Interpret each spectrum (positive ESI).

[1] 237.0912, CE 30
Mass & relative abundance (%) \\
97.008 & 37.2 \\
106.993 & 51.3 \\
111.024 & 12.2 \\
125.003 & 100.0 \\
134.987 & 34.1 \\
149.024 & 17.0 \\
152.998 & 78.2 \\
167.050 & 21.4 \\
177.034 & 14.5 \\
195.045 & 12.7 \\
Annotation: Precursor loses C3H6 to 195.045. tR 20.0 min.

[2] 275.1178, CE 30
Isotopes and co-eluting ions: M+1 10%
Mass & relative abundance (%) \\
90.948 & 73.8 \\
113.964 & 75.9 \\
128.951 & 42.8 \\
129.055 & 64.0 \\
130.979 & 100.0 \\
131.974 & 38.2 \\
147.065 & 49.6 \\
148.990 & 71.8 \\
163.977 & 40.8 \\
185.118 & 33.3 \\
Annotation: Reads as iron adduct ion (FeC11H25NO3+). Estimated probability 0.91. tR 20.1 min.

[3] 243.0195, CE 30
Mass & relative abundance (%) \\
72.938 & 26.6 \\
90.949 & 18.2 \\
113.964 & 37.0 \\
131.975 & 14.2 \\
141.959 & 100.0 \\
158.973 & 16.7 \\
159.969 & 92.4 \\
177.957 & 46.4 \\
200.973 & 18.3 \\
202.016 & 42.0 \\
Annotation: Reads as inorganic or metal-containing ion. Estimated probability 0.80. tR 20.1 min.

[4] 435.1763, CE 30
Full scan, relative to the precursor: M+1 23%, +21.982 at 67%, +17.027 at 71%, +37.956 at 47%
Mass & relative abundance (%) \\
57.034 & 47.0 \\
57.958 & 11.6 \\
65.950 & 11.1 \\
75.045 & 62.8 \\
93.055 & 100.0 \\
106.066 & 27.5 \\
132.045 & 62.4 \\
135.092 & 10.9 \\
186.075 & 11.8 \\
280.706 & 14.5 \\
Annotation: Best ion formula, uncertain: C21H27N2O8+. Estimated probability 0.63. tR 20.2 min.
Peak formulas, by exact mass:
- 135.092 C8H11N2+
- 132.045 C8H6NO+
- 106.066 C7H8N+
- 93.055 C3H9O3+
- 75.045 C3H7O2+
- 57.034 C3H5O+
Chance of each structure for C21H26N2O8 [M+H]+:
- O=C(Nc1ccc(Cc2ccc(NC(=O)OCC(O)CO)cc2)cc1)OCC(O)CO (in silico) (0.18)
- other (0.82)

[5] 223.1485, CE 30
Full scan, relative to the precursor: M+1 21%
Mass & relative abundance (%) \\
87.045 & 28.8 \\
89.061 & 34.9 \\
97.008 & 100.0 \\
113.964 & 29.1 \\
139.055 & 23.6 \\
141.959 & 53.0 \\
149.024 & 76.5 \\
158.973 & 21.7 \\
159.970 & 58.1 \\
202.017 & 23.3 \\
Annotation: No confident match or formula. tR 20.2 min.

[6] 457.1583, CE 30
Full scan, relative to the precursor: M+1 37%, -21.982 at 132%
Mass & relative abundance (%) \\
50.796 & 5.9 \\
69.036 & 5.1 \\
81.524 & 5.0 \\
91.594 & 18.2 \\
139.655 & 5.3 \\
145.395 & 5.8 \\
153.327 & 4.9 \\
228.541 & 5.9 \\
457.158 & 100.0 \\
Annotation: The ion is C21H26N2NaO8+. This ion alone may not settle the call. tR 20.3 min.

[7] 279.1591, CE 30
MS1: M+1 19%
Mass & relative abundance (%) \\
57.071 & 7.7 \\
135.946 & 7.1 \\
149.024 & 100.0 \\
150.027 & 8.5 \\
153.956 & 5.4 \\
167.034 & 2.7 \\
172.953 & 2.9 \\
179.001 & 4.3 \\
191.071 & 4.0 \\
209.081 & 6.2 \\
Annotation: Ion C16H23O4+, likely [M+H]+ of C16H22O4; structure open. A better scan would help confirm this. Estimated probability 0.93. tR 20.3 min.
Peak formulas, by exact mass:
- 209.081 C11H13O4+ (loss of C5H10)
- 149.024 C8H5O3+ (loss of C8H18O)
- 57.071 C4H9+
Chance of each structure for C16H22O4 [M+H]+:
- Dibutyl phthalate, CCCCOC(=O)c1ccccc1C(=O)OCCCC (0.30)
- Diisobutyl phthalate, CC(C)COC(=O)c1ccccc1C(=O)OCC(C)C (0.08)
- other (0.62)

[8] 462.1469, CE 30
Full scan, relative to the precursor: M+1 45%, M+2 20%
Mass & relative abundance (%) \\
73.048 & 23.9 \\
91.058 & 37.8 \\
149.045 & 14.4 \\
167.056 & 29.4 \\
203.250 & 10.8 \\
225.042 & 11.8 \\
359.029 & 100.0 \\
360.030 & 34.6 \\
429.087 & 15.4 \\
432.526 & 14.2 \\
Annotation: Reads as siloxane background ion. Estimated probability 0.95. tR 20.4 min.

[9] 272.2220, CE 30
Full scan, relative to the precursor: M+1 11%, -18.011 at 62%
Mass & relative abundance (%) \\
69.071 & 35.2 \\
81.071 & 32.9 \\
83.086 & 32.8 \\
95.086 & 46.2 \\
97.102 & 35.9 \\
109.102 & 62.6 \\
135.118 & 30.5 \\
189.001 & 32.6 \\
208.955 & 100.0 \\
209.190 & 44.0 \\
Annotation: Ion C15H30NO3+, likely [M+NH4]+ of C15H26O3; structure open. Estimated probability 0.77. tR 20.4 min.
Peak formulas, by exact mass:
- 209.190 C14H25O+ (loss of CH5NO2)
- 135.118 C10H15+ (loss of C5H15NO3)
- 109.102 C8H13+ (loss of C7H17NO3)
- 97.102 C7H13+ (loss of C8H17NO3)
- 95.086 C7H11+ (loss of C8H19NO3)
- 83.086 C6H11+ (loss of C9H19NO3)
- 81.071 C6H9+ (loss of C9H21NO3)
- 69.071 C5H9+

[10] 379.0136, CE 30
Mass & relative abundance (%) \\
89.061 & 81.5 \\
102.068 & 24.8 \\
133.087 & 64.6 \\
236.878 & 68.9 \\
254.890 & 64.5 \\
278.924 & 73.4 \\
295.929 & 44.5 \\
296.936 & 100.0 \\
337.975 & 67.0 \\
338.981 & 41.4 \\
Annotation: Reads as inorganic or metal-containing ion. Estimated probability 0.80. tR 20.5 min.

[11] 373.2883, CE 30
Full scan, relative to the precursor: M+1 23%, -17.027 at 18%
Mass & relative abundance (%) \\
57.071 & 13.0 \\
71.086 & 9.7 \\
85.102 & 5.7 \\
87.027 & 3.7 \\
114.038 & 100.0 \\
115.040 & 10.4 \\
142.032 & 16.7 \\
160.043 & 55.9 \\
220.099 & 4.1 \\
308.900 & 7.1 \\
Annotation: Candidate ion formulas, none certain: C20H41N2O2S+ 0.10. tR 20.5 min.

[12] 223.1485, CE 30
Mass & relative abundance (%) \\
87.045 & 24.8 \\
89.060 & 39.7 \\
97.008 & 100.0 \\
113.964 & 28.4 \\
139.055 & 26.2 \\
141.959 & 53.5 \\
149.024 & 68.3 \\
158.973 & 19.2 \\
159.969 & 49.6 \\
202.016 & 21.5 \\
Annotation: Unknown. tR 20.5 min.

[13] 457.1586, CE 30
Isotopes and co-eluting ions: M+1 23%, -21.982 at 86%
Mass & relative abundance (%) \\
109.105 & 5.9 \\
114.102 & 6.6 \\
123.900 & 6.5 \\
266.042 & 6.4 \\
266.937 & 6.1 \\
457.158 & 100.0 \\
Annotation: The ion is C21H26N2NaO8+. This ion alone may not settle the call. tR 20.5 min.

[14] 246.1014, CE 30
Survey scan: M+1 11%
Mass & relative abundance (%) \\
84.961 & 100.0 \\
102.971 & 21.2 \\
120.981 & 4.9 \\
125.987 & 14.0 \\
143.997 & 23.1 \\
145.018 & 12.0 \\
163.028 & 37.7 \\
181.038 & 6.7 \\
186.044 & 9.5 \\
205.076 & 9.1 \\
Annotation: Reads as calcium adduct ion (CaC9H20NO4+). Estimated probability 0.85. tR 20.6 min.

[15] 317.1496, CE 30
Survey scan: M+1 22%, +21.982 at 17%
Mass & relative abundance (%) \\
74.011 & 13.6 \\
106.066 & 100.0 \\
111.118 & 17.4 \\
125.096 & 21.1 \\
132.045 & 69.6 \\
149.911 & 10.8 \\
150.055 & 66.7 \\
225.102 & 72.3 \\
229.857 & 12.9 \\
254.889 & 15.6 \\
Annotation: Ion C17H21N2O4+, likely [M+H]+ of C17H20N2O4; structure open. Estimated probability 0.71. tR 20.6 min.
Peak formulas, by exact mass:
- 225.102 C14H13N2O+ (loss of C3H8O3)
- 150.055 C8H8NO2+ (loss of C9H13NO2)
- 132.045 C8H6NO+ (loss of C9H15NO3)
- 125.096 C8H13O+ (loss of C9H8N2O3)
- 111.118 C8H15+
- 106.066 C7H8N+
Chance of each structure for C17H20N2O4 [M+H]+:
- Nc1ccc(Cc2ccc(NC(=O)OCC(O)CO)cc2)cc1 (in silico) (0.18)
- other (0.82)

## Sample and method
Study organism: Reticulitermes speratus
Acquired on: Q Exactive
Sample: isolate: SMC_MT552; tissue: Soldier midgut content; organism: Reticulitermes speratus
